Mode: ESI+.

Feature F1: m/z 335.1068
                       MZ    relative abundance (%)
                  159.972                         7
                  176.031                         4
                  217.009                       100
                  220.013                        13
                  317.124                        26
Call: Ion formula C16H19N2O4S+; adduct and structure open. A better scan would help confirm this. It comes off at 2.7 min.

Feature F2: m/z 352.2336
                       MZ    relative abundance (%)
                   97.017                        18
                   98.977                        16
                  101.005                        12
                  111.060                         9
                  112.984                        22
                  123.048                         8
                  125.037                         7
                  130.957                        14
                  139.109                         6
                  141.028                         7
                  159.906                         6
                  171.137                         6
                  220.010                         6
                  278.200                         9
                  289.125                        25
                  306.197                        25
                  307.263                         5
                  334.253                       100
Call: Ion formula C16H34NO7+; adduct and structure open. A better scan would help confirm this. Much of the strong signal is not assigned to this ion. It comes off at 3.0 min.

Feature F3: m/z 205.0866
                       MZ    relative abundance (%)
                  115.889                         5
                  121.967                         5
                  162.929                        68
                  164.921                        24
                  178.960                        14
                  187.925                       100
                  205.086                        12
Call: Reads as inorganic or metal-containing ion. Confidence 0.80. It comes off at 1.2 min.

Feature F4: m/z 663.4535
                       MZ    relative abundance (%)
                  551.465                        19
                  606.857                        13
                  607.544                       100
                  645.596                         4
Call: Ion formula C42H64O4P+; adduct and structure open. A better scan would help confirm this. Much of the strong signal is not assigned to this ion. It comes off at 2.3 min.

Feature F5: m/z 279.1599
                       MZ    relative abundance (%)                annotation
                   96.103                         9
                  149.024                       100   C8H5O3+ (C8H18O lost)
                  176.926                         9
Call: Likely formula C16H22O4 ([M+H]+, ion C16H23O4+). Confidence 0.78. It comes off at 2.0 min.
Candidates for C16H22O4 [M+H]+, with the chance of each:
Dibutyl phthalate, CCCCOC(=O)c1ccccc1C(=O)OCCCC, p=0.30
Diisobutyl phthalate, CC(C)COC(=O)c1ccccc1C(=O)OCC(C)C, p=0.06
Octyl hydrogen phthalate, CCCCCCCCOC(=O)c1ccccc1C(=O)O, p=0.05
something else, p=0.59

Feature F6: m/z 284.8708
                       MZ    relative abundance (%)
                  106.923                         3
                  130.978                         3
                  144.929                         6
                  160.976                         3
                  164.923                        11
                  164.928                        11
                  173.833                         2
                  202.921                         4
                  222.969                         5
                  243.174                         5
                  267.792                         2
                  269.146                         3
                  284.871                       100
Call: Reads as inorganic or metal-containing ion. Confidence 0.65. It comes off at 1.3 min.

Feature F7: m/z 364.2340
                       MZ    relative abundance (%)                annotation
                   95.085                        12                  C7H11+
                   97.065                        26                  C6H9O+
                   99.044                        16                 C5H7O2+
                  101.060                        18                 C5H9O2+
                  109.065                        13                  C7H9O+
                  115.075                        43                C6H11O2+
                  123.081                        19                 C8H11O+
                  125.060                        10                 C7H9O2+
                  155.107                        11                C9H15O2+
                  157.086                        15                C8H13O3+
                  165.091                        16 C10H13O2+ (C7H21NO5 lost)
                  169.086                        22 C9H13O3+ (C8H21NO4 lost)
                  251.047                        35
                  252.051                        42
                  301.165                        11 C15H25O6+ (C2H9NO lost)
                  307.110                        37
                  308.113                       100
                  364.234                        85    C17H34NO7+ precursor
Call: Tentative composition C17H34NO7+. Confidence 0.56. It comes off at 3.0 min.

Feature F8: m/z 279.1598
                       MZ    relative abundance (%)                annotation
                  149.024                       100   C8H5O3+ (C8H18O lost)
                  157.174                         6
                  206.780                         7
                  229.903                         6
                  275.962                         7
                  279.164                        11
Call: Likely formula C16H22O4 ([M+H]+, ion C16H23O4+). Confidence 0.78. It comes off at 1.0 min.
Candidates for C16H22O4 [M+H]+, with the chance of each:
Dibutyl phthalate, CCCCOC(=O)c1ccccc1C(=O)OCCCC, p=0.30
Diisobutyl phthalate, CC(C)COC(=O)c1ccccc1C(=O)OCC(C)C, p=0.06
Octyl hydrogen phthalate, CCCCCCCCOC(=O)c1ccccc1C(=O)O, p=0.05
something else, p=0.59

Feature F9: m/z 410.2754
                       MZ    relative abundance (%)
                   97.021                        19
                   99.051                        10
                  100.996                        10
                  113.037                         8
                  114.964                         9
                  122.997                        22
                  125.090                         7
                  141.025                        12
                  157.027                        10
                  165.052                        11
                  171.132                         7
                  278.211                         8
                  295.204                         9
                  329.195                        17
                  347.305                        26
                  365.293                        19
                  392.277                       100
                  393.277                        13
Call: Tentative composition C19H40NO8+. A better scan would help confirm this. Much of the strong signal is not assigned to this ion. It comes off at 3.0 min.

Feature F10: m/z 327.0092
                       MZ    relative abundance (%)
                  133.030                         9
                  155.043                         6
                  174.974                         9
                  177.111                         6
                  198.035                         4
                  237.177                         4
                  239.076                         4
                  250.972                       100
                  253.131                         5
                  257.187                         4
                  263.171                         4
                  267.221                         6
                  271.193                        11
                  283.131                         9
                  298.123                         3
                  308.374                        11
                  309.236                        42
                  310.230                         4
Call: Tentative composition C9H19Cl3O4P+. A better scan would help confirm this. Much of the strong signal is not assigned to this ion. It comes off at 2.6 min.

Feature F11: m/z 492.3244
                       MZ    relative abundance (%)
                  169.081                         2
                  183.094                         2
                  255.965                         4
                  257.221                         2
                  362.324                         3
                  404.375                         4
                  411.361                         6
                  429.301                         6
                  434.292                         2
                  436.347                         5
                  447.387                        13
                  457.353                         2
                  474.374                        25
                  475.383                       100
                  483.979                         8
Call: Tentative composition C28H47NO4P+. Another ion of the same compound would help confirm this. Much of the strong signal is not assigned to this ion. It comes off at 2.9 min.

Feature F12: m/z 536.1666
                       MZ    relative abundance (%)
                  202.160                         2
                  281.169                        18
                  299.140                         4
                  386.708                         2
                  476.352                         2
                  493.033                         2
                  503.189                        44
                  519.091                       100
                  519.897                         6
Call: Reads as siloxane background ion. A better scan would help confirm this. Confidence 0.93. It comes off at 2.3 min.

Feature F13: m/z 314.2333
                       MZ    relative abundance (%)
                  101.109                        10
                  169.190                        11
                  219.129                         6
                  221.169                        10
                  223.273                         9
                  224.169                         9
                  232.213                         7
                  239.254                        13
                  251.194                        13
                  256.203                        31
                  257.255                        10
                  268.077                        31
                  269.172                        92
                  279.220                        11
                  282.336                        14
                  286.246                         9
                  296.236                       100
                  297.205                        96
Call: Tentative composition C17H32NO4+. A better scan would help confirm this. It comes off at 2.8 min.

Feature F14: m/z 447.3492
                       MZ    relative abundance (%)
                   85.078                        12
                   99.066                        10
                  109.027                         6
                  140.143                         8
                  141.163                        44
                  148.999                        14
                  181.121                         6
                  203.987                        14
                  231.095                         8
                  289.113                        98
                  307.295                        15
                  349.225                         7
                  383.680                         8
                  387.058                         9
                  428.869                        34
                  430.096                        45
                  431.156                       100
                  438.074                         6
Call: By mass alone: 141.163 C10H21+, 140.143 C9H18N+, 99.066 C3H7N4+. Formula: undetermined. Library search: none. It comes off at 1.6 min.

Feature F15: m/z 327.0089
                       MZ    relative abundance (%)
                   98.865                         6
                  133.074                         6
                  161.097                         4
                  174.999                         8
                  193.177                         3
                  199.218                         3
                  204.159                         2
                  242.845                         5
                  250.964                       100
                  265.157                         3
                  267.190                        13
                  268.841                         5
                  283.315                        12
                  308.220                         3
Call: Tentative composition C9H19Cl3O4P+. A better scan would help confirm this. It comes off at 1.6 min.

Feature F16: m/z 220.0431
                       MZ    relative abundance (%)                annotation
                   90.055                         1
                   91.054                         1   C7H7+ (C4H3NO2S lost)
                  116.034                         1
                  149.060                         1
                  164.046                         1
                  174.091                         2
                  184.097                         4
                  202.033                        21    C11H8NOS+ (H2O lost)
                  202.108                         7
                  220.043                       100   C11H10NO2S+ precursor
Call: Likely formula C11H9NO2S ([M+H]+, ion C11H10NO2S+). A better scan would help confirm this. Confidence 0.74. It comes off at 2.8 min.

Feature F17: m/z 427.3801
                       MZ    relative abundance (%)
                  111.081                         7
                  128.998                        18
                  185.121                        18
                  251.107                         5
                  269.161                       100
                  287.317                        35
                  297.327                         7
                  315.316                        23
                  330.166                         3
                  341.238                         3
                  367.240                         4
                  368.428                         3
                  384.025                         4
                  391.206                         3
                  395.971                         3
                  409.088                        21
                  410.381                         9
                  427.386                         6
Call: Tentative composition C26H51O4+. A better scan would help confirm this. Much of the strong signal is not assigned to this ion. It comes off at 2.1 min.

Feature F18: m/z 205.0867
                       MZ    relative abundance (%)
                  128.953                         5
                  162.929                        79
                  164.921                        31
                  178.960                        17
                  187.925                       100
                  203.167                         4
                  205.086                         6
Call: Reads as inorganic or metal-containing ion. Confidence 0.80. It comes off at 2.2 min.

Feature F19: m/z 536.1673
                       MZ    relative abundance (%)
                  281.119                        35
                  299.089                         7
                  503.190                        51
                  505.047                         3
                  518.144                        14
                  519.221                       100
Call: Reads as siloxane background ion. A better scan would help confirm this. Confidence 0.93. It comes off at 1.3 min.

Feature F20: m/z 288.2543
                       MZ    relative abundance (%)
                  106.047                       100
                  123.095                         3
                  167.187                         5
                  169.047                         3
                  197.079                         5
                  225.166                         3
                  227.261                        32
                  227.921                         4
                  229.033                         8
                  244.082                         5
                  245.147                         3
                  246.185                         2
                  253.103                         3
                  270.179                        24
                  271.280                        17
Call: Tentative composition C16H34NO3+. Much of the strong signal is not assigned to this ion. It comes off at 1.7 min.

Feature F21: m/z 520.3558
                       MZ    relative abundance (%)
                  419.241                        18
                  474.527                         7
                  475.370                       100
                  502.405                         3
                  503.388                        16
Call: Tentative composition C30H51NO4P+. A better scan would help confirm this. It comes off at 2.9 min.

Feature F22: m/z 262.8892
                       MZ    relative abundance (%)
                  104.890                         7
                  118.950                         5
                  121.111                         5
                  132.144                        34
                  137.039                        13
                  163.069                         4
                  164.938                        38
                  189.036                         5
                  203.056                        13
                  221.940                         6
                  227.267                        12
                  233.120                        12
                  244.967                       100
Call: Reads as inorganic or metal-containing ion. A better scan would help confirm this. Confidence 0.78. It comes off at 1.4 min.

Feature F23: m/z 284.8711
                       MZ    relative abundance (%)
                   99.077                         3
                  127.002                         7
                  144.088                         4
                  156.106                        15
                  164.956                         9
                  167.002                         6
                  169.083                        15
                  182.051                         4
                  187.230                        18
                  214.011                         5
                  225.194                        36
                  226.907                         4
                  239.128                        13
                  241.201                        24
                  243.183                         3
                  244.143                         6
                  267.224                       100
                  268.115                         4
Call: Reads as inorganic or metal-containing ion. A better scan would help confirm this. Confidence 0.78. It comes off at 2.4 min.

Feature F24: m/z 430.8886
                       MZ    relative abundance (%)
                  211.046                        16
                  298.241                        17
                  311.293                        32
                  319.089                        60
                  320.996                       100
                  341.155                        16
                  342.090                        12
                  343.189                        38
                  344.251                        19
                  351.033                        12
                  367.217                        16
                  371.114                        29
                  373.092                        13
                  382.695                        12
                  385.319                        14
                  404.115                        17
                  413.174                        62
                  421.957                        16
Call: Reads as inorganic or metal-containing ion. A better scan would help confirm this. Confidence 0.76. It comes off at 2.5 min.

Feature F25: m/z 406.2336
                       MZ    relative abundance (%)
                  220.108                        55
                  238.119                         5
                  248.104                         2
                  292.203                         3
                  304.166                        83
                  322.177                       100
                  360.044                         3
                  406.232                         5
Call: Tentative formulas, best first: C21H32N3O5+, score 0.56. The first would be C21H31N3O5 as [M+H]+. Under C21H32N3O5+: fragments: 322.177 C16H24N3O4+, 304.166 C16H22N3O3+, 238.119 C11H16N3O3+, 220.108 C11H14N3O2+. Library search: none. It comes off at 2.9 min.

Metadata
Organism or sample type: Homo sapiens
MS platform: LTQ Orbitrap Velos
Study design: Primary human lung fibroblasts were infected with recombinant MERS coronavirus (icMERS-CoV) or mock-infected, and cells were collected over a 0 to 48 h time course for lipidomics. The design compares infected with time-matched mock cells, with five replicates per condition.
This injection: method: lipidomics LC-MS/MS, positive mode, HSS T3, LTQ Orbitrap Velos; time: 24 h; treatment: icMERS-CoV infection; material: primary lung fibroblasts
Dataset: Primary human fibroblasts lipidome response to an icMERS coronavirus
